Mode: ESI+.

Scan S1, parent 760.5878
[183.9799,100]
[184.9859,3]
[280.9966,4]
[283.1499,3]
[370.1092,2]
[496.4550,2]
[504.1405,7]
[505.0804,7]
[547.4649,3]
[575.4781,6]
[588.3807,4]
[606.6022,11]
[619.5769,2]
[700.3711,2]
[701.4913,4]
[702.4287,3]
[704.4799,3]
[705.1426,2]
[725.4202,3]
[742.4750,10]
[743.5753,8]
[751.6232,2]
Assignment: Ion formula probably C42H83NO8P+. It comes off at 1455 s.
Assigned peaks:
- 575.4781: C33H68O5P+

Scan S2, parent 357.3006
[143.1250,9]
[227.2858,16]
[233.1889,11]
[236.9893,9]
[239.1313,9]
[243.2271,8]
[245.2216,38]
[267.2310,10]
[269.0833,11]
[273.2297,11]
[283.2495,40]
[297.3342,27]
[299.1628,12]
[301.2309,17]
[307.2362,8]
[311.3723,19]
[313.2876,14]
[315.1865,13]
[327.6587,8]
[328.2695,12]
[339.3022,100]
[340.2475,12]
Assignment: Ion formula probably C21H41O4+. It comes off at 1463 s.

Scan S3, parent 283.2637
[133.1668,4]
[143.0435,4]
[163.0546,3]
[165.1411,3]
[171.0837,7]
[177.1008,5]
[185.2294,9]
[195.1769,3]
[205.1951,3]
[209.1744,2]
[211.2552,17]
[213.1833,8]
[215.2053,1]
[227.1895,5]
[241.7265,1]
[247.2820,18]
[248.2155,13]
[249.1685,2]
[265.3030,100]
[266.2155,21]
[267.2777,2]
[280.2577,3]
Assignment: Ion formula C18H35O2+; adduct and structure open. This scan alone may not settle the call. Much of the strong signal is not assigned to this ion. It comes off at 1480 s.

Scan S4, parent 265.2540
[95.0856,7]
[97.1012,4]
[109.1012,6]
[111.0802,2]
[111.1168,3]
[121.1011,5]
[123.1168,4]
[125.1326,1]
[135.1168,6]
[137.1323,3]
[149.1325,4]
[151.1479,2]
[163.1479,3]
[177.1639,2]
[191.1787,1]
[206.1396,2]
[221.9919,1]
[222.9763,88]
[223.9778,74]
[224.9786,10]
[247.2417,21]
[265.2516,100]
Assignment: Ion formula C18H33O+; adduct and structure open. It comes off at 1491 s.

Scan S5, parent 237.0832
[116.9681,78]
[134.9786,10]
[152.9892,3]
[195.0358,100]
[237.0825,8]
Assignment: Likely calcium adduct ion: CaC8H21O3S+. It comes off at 1503 s.

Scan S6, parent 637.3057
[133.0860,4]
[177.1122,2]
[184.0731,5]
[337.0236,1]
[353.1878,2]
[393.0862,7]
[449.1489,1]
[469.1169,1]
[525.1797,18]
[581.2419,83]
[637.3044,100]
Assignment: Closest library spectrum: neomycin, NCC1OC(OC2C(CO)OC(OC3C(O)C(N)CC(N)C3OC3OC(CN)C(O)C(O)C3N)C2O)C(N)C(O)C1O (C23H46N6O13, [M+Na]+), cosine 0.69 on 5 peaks; too weak to name it. Formula candidates: C29H49O15+ (score 0.43, explains 95%). Neutral losses: C4H8 to 581.2419. It comes off at 1546 s.

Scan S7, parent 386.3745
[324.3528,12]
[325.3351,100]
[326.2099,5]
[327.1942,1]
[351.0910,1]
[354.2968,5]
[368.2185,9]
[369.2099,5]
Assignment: Formula candidates: C22H48N3O2+ (score 0.17, explains 39%). It comes off at 1562 s.

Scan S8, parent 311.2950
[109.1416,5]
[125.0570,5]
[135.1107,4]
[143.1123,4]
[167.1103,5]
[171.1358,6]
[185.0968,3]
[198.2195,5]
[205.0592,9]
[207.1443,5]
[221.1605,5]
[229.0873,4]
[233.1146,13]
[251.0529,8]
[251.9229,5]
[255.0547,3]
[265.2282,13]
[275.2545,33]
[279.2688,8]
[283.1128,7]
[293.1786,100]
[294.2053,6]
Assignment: Ion formula probably C20H39O2+. Another ion of the same compound would help confirm this. It comes off at 1565 s.

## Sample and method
Sample origin: Homo sapiens
Acquired on: LTQ Orbitrap Velos
Sample metadata: strain: Calu-3; time: 12 h; method: lipidomics LC-MS/MS, positive mode, C18 column, LTQ Orbitrap Velos; material: cultured lung cells, lipid extract; extract: MPLEx chloroform/methanol, organic phase (lipids); treatment: mock infection
Data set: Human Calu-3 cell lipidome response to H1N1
Tags: omics, lipidomics, H7N9
